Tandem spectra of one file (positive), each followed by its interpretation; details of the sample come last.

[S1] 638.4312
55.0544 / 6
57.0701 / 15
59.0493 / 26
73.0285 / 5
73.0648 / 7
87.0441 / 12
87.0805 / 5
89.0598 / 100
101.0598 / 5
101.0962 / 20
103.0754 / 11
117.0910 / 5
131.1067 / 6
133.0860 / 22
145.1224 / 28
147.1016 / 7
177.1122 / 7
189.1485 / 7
By mass alone: 147.1016 C7H15O3+, 145.1224 C8H17O2+, 131.1067 C7H15O2+, 117.0910 C6H13O2+, 103.0754 C5H11O2+, 101.0962 C6H13O+, 101.0598 C5H9O2+, 89.0598 C4H9O2+, 87.0441 C4H7O2+, 73.0648 C4H9O+, 59.0493 C3H7O+, 57.0701 C4H9+, 55.0544 C4H7+. Often a marker: 89.0598 (polyethylene glycol unit); isomers are possible. tR 19.6 min.

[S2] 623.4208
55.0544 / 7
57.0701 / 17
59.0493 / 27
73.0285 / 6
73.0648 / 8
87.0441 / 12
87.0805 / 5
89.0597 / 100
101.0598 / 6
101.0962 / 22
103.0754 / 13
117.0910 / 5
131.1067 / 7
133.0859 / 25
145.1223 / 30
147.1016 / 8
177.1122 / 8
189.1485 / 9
By mass alone: 103.0754 C5H11O2+, 101.0962 C6H13O+, 101.0598 C5H9O2+, 89.0597 C4H9O2+, 87.0805 C5H11O+, 87.0441 C4H7O2+, 73.0648 C4H9O+, 73.0285 C3H5O2+, 59.0493 C3H7O+, 57.0701 C4H9+, 55.0544 C4H7+. Often a marker: 89.0597 (polyethylene glycol unit); isomers are possible. tR 19.6 min.

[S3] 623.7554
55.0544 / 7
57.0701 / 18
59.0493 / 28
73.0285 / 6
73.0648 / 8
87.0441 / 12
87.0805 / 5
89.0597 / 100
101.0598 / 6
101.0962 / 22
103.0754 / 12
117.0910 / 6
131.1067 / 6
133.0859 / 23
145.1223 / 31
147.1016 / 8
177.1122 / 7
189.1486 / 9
By mass alone: 103.0754 C5H11O2+, 101.0962 C6H13O+, 101.0598 C5H9O2+, 89.0597 C4H9O2+, 87.0805 C5H11O+, 87.0441 C4H7O2+, 73.0648 C4H9O+, 73.0285 C3H5O2+, 59.0493 C3H7O+, 57.0701 C4H9+, 55.0544 C4H7+. Often a marker: 89.0597 (polyethylene glycol unit); isomers are possible. tR 19.6 min.

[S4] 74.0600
56.0497 / 22 (C3H6N+ (H2O lost))
56.0577 / 3
57.0337 / 7 (C3H5O+ (NH3 lost))
57.0450 / 2
57.0701 / 4
71.0493 / 1
74.0601 / 100 (C3H8NO+ precursor)
Likely formula C3H7NO ([M+H]+, ion C3H8NO+). (p = 0.90). tR 19.6 min.
Candidates for C3H7NO [M+H]+, with the chance of each: Aminoacetone, CC(=O)CN (0.32); something else (0.68)

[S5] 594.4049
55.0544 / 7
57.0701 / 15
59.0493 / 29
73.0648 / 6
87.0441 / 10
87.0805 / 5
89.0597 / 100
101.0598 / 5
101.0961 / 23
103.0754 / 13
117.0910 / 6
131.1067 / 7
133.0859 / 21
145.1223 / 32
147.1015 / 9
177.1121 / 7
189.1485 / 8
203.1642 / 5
By mass alone: 103.0754 C5H11O2+, 101.0961 C6H13O+, 101.0598 C5H9O2+, 89.0597 C4H9O2+, 87.0441 C4H7O2+, 73.0648 C4H9O+, 59.0493 C3H7O+, 57.0701 C4H9+, 55.0544 C4H7+. Often a marker: 89.0597 (polyethylene glycol unit); isomers are possible. tR 19.7 min.

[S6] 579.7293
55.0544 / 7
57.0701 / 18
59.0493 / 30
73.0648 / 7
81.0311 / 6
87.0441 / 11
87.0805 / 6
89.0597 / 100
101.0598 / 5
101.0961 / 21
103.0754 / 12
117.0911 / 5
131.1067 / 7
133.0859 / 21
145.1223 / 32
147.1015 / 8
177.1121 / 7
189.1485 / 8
By mass alone: 117.0911 C6H13O2+, 103.0754 C5H11O2+, 101.0961 C6H13O+, 101.0598 C5H9O2+, 89.0597 C4H9O2+, 87.0805 C5H11O+, 87.0441 C4H7O2+, 73.0648 C4H9O+, 59.0493 C3H7O+, 57.0701 C4H9+, 55.0544 C4H7+. Often a marker: 89.0597 (polyethylene glycol unit); isomers are possible. tR 19.7 min.

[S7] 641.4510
55.0544 / 6 (C4H7+)
57.0701 / 19 (C4H9+)
59.0493 / 27 (C3H7O+)
71.0856 / 15 (C5H11+)
73.0284 / 6 (C3H5O2+)
73.0648 / 7 (C4H9O+)
87.0441 / 13 (C4H7O2+)
89.0598 / 100 (C4H9O2+)
101.0598 / 7 (C5H9O2+)
101.0962 / 19 (C6H13O+)
103.0754 / 13 (C5H11O2+)
131.1067 / 6 (C7H15O2+)
133.0860 / 30 (C6H13O3+)
145.1224 / 25 (C8H17O2+)
147.1016 / 10 (C7H15O3+)
177.1122 / 8 (C8H17O4+)
189.1486 / 7 (C10H21O3+)
191.1279 / 7 (C9H19O4+)
Best ion formula, uncertain: C32H65O12+. (p = 0.81). tR 19.7 min.

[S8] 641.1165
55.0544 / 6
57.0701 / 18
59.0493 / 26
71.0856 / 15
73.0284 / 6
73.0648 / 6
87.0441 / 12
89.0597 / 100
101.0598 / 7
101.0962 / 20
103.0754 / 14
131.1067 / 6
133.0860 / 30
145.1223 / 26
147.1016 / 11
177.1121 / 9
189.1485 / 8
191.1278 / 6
By mass alone: 131.1067 C7H15O2+, 103.0754 C5H11O2+, 101.0962 C6H13O+, 101.0598 C5H9O2+, 89.0597 C4H9O2+, 87.0441 C4H7O2+, 73.0648 C4H9O+, 73.0284 C3H5O2+, 71.0856 C5H11+, 59.0493 C3H7O+, 57.0701 C4H9+, 55.0544 C4H7+. Often a marker: 89.0597 (polyethylene glycol unit); isomers are possible. Tentative formulas, best first: C30H25O16+, score 0.20; C27H29O16S+, score 0.16. tR 19.7 min.

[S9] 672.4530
55.0544 / 7 (C4H7+)
57.0700 / 15 (C4H9+)
59.0493 / 26 (C3H7O+)
73.0284 / 6 (C3H5O2+)
73.0648 / 7 (C4H9O+)
83.0855 / 5 (C6H11+)
87.0441 / 13 (C4H7O2+)
89.0597 / 100 (C4H9O2+)
101.0598 / 6 (C5H9O2+)
101.0961 / 19 (C6H13O+)
103.0753 / 11 (C5H11O2+)
117.0910 / 5 (C6H13O2+)
131.1067 / 5 (C7H15O2+)
133.0859 / 24 (C6H13O3+)
145.1222 / 25 (C8H17O2+)
147.1015 / 7 (C7H15O3+)
177.1120 / 7 (C8H17O4+)
189.1484 / 6 (C10H21O3+)
Best ion formula, uncertain: C32H66NO13+. (p = 0.77). tR 19.7 min.

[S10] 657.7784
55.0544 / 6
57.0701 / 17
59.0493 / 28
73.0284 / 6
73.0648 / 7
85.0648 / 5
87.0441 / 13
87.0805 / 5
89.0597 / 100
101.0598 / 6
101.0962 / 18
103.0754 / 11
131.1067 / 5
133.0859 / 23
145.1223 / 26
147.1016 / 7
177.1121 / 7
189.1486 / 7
By mass alone: 131.1067 C7H15O2+, 103.0754 C5H11O2+, 101.0962 C6H13O+, 101.0598 C5H9O2+, 89.0597 C4H9O2+, 87.0441 C4H7O2+, 73.0648 C4H9O+, 73.0284 C3H5O2+, 59.0493 C3H7O+, 57.0701 C4H9+, 55.0544 C4H7+. Often a marker: 89.0597 (polyethylene glycol unit); isomers are possible. tR 19.8 min.

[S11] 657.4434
55.0544 / 7 (C4H7+)
57.0701 / 15 (C4H9+)
59.0493 / 28 (C3H7O+)
73.0284 / 5 (C3H5O2+)
73.0648 / 7 (C4H9O+)
83.0855 / 5 (C6H11+)
87.0441 / 13 (C4H7O2+)
87.0805 / 5 (C5H11O+)
89.0597 / 100
101.0598 / 6 (C5H9O2+)
101.0961 / 18 (C6H13O+)
103.0754 / 12 (C5H11O2+)
131.1067 / 5 (C7H15O2+)
133.0859 / 25
145.1223 / 27 (C8H17O2+)
147.1015 / 7 (C7H15O3+)
177.1121 / 7
189.1485 / 6 (C10H21O3+)
[M+NH4]+ of C33H57N3O9; best candidate, uncertain: Enniatin B, CC(C)C1OC(=O)C(C(C)C)N(C)C(=O)C(C(C)C)OC(=O)C(C(C)C)N(C)C(=O)C(C(C)C)OC(=O)C(C(C)C)N(C)C1=O. Class: Peptidomimetics. This scan alone may not settle the call. (p = 0.55). tR 19.8 min.
Candidates for C33H57N3O9 [M+NH4]+, with the chance of each: Enniatin B, CC(C)C1OC(=O)C(C(C)C)N(C)C(=O)C(C(C)C)OC(=O)C(C(C)C)N(C)C(=O)C(C(C)C)OC(=O)C(C(C)C)N(C)C1=O (0.55); CCC(C)C1OC(=O)C(C(C)C)N(C)C(=O)C(C(C)C)OC(=O)C(C(C)C)N(C)C(=O)C(C(C)C)OC(=O)C(C(C)C)NC1=O (0.03); something else (0.42)

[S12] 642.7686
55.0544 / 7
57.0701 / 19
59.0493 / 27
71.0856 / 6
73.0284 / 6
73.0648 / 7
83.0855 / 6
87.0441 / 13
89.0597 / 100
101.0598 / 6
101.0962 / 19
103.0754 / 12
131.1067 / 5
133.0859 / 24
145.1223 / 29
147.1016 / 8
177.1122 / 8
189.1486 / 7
By mass alone: 103.0754 C5H11O2+, 101.0962 C6H13O+, 101.0598 C5H9O2+, 89.0597 C4H9O2+, 87.0441 C4H7O2+, 83.0855 C6H11+, 73.0648 C4H9O+, 73.0284 C3H5O2+, 71.0856 C5H11+, 59.0493 C3H7O+, 57.0701 C4H9+, 55.0544 C4H7+. Often a marker: 89.0597 (polyethylene glycol unit); isomers are possible. tR 19.8 min.

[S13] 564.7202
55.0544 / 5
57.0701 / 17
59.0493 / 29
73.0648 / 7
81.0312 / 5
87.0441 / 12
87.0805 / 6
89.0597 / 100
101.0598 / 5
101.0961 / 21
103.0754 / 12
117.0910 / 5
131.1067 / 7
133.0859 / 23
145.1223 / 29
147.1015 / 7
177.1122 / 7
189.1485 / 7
By mass alone: 131.1067 C7H15O2+, 103.0754 C5H11O2+, 101.0961 C6H13O+, 101.0598 C5H9O2+, 89.0597 C4H9O2+, 87.0805 C5H11O+, 87.0441 C4H7O2+, 73.0648 C4H9O+, 59.0493 C3H7O+, 57.0701 C4H9+, 55.0544 C4H7+. Often a marker: 89.0597 (polyethylene glycol unit); isomers are possible. tR 19.8 min.

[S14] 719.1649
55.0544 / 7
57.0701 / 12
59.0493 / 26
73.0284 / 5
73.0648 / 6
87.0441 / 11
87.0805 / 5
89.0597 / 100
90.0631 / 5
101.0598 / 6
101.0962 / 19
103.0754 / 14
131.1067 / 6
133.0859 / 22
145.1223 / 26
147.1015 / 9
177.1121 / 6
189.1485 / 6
Tentative formulas, best first: C22H40O24P+, score 0.90. The first would be C22H39O24P as [M+H]+. If C22H40O24P+: main product ions: 189.1485 C10H21O3+, 177.1121 C8H17O4+, 147.1015 C7H15O3+, 145.1223 C8H17O2+, 133.0859 C6H13O3+, 131.1067 C7H15O2+, 103.0754 C5H11O2+, 101.0962 C6H13O+, 101.0598 C5H9O2+, 89.0597 C4H9O2+, 87.0805 C5H11O+, 87.0441 C4H7O2+, 73.0648 C4H9O+, 73.0284 C3H5O2+, 59.0493 C3H7O+, 57.0701 C4H9+, 55.0544 C4H7+. tR 19.8 min.

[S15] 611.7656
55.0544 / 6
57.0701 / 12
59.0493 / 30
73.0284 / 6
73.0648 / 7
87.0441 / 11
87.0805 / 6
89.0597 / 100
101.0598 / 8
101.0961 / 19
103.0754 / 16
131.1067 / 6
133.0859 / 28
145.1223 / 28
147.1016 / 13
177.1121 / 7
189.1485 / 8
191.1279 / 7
By mass alone: 101.0961 C6H13O+, 101.0598 C5H9O2+, 89.0597 C4H9O2+, 87.0805 C5H11O+, 87.0441 C4H7O2+, 73.0648 C4H9O+, 73.0284 C3H5O2+, 59.0493 C3H7O+, 57.0701 C4H9+, 55.0544 C4H7+. Often a marker: 89.0597 (polyethylene glycol unit); isomers are possible. tR 19.8 min.

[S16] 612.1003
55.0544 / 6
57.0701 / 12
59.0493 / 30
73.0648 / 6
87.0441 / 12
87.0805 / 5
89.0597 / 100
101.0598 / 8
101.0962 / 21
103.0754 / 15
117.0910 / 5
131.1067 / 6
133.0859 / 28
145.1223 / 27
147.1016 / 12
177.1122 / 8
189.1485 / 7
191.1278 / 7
By mass alone: 103.0754 C5H11O2+, 101.0962 C6H13O+, 101.0598 C5H9O2+, 89.0597 C4H9O2+, 87.0805 C5H11O+, 87.0441 C4H7O2+, 73.0648 C4H9O+, 59.0493 C3H7O+, 57.0701 C4H9+, 55.0544 C4H7+. Often a marker: 89.0597 (polyethylene glycol unit); isomers are possible. Tentative formulas, best first: C28H22NO15+, score 0.26; C16H26N3O22+, score 0.14. tR 19.8 min.

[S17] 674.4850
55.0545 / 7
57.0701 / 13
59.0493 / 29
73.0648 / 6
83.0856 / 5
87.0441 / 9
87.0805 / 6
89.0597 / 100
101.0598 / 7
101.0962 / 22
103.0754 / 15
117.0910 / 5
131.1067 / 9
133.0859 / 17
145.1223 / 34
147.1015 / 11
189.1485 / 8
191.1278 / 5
Tentative formulas, best first: C36H68NO10+, score 0.63. The first would be C36H64O10 as [M+NH4]+. If C36H68NO10+: peaks explained: 191.1278 C9H19O4+, 189.1485 C10H21O3+, 147.1015 C7H15O3+, 145.1223 C8H17O2+, 131.1067 C7H15O2+, 117.0910 C6H13O2+, 103.0754 C5H11O2+, 101.0962 C6H13O+, 101.0598 C5H9O2+, 87.0805 C5H11O+, 87.0441 C4H7O2+, 83.0856 C6H11+, 73.0648 C4H9O+, 59.0493 C3H7O+, 57.0701 C4H9+, 55.0545 C4H7+. tR 19.8 min.

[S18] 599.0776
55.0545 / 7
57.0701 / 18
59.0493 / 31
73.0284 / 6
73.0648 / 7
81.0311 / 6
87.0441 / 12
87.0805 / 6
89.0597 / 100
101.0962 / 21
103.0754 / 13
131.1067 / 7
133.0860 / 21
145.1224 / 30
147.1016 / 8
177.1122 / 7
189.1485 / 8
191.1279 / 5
By mass alone: 145.1224 C8H17O2+, 131.1067 C7H15O2+, 103.0754 C5H11O2+, 101.0962 C6H13O+, 89.0597 C4H9O2+, 87.0805 C5H11O+, 87.0441 C4H7O2+, 73.0648 C4H9O+, 73.0284 C3H5O2+, 59.0493 C3H7O+, 57.0701 C4H9+, 55.0545 C4H7+. Often a marker: 89.0597 (polyethylene glycol unit); isomers are possible. Tentative formulas, best first: C22H25NaO16P+, score 0.13. tR 19.8 min.

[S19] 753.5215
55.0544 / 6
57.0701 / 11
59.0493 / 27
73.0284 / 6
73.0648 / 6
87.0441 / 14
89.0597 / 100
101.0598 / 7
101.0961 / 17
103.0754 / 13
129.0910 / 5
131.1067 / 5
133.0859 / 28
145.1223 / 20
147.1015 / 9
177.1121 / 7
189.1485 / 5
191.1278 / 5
By mass alone: 103.0754 C5H11O2+, 101.0961 C6H13O+, 101.0598 C5H9O2+, 89.0597 C4H9O2+, 87.0441 C4H7O2+, 73.0648 C4H9O+, 73.0284 C3H5O2+, 59.0493 C3H7O+, 57.0701 C4H9+, 55.0544 C4H7+. Often a marker: 89.0597 (polyethylene glycol unit); isomers are possible. tR 19.9 min.

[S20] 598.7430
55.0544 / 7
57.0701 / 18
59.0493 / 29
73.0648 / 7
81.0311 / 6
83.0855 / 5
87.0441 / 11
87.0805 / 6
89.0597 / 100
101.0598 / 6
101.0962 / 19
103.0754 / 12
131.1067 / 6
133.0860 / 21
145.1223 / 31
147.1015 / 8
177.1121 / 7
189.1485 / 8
By mass alone: 131.1067 C7H15O2+, 103.0754 C5H11O2+, 101.0962 C6H13O+, 101.0598 C5H9O2+, 89.0597 C4H9O2+, 87.0805 C5H11O+, 87.0441 C4H7O2+, 83.0855 C6H11+, 73.0648 C4H9O+, 59.0493 C3H7O+, 57.0701 C4H9+, 55.0544 C4H7+. Often a marker: 89.0597 (polyethylene glycol unit); isomers are possible. tR 19.9 min.

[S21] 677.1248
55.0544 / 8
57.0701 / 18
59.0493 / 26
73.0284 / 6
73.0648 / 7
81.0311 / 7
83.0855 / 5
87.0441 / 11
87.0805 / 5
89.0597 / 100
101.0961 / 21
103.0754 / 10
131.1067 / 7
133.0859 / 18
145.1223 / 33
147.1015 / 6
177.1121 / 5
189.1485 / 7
By mass alone: 101.0961 C6H13O+, 89.0597 C4H9O2+, 87.0805 C5H11O+, 87.0441 C4H7O2+, 73.0648 C4H9O+, 73.0284 C3H5O2+, 59.0493 C3H7O+, 57.0701 C4H9+, 55.0544 C4H7+. Often a marker: 89.0597 (polyethylene glycol unit); isomers are possible. Tentative formulas, best first: C28H31NaO16P+, score 0.12. tR 19.9 min.

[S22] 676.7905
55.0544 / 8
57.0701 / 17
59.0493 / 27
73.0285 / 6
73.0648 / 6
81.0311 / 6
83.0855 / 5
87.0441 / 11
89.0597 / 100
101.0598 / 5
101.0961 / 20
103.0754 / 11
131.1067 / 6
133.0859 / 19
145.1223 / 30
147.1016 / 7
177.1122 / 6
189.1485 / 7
By mass alone: 103.0754 C5H11O2+, 101.0961 C6H13O+, 89.0597 C4H9O2+, 87.0441 C4H7O2+, 73.0648 C4H9O+, 73.0285 C3H5O2+, 59.0493 C3H7O+, 57.0701 C4H9+, 55.0544 C4H7+. Often a marker: 89.0597 (polyethylene glycol unit); isomers are possible. tR 19.9 min.

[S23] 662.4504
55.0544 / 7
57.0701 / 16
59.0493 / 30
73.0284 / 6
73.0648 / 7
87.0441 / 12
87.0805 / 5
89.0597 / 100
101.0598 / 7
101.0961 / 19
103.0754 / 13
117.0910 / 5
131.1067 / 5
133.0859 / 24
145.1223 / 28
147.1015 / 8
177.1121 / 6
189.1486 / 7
By mass alone: 103.0754 C5H11O2+, 101.0961 C6H13O+, 101.0598 C5H9O2+, 89.0597 C4H9O2+, 87.0805 C5H11O+, 87.0441 C4H7O2+, 73.0648 C4H9O+, 73.0284 C3H5O2+, 59.0493 C3H7O+, 57.0701 C4H9+, 55.0544 C4H7+. Often a marker: 89.0597 (polyethylene glycol unit); isomers are possible. tR 19.9 min.

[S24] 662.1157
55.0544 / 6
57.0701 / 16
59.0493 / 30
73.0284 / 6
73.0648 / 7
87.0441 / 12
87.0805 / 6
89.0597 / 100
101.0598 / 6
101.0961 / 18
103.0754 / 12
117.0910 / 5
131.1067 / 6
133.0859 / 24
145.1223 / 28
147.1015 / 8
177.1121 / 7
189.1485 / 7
By mass alone: 103.0754 C5H11O2+, 101.0961 C6H13O+, 101.0598 C5H9O2+, 89.0597 C4H9O2+, 87.0805 C5H11O+, 87.0441 C4H7O2+, 73.0648 C4H9O+, 73.0284 C3H5O2+, 59.0493 C3H7O+, 57.0701 C4H9+, 55.0544 C4H7+. Often a marker: 89.0597 (polyethylene glycol unit); isomers are possible. Tentative formulas, best first: C32H24NO15+, score 0.40. tR 19.9 min.

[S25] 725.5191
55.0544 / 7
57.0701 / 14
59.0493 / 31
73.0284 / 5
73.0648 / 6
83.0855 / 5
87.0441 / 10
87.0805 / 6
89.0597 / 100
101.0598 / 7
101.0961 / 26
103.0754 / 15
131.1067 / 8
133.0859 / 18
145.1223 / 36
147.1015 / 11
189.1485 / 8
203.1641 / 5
Tentative formulas, best first: C41H73O10+, score 0.68. The first would be C41H72O10 as [M+H]+. If C41H73O10+: main product ions: 203.1641 C11H23O3+, 189.1485 C10H21O3+, 147.1015 C7H15O3+, 145.1223 C8H17O2+, 131.1067 C7H15O2+, 103.0754 C5H11O2+, 101.0961 C6H13O+, 101.0598 C5H9O2+, 87.0805 C5H11O+, 87.0441 C4H7O2+, 83.0855 C6H11+, 73.0648 C4H9O+, 73.0284 C3H5O2+, 59.0493 C3H7O+, 57.0701 C4H9+, 55.0544 C4H7+. tR 19.9 min.

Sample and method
Acquired on: Q Exactive HF
Study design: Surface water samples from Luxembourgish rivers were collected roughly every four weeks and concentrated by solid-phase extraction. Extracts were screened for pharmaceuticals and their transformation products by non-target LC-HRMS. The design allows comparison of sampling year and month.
Sample: setting: river, Luxembourg monitoring; extract: solid-phase extraction (HLB disk), acetonitrile/water 10:90; method: LC-HRMS Q Exactive HF, positive mode; material: river surface water
Data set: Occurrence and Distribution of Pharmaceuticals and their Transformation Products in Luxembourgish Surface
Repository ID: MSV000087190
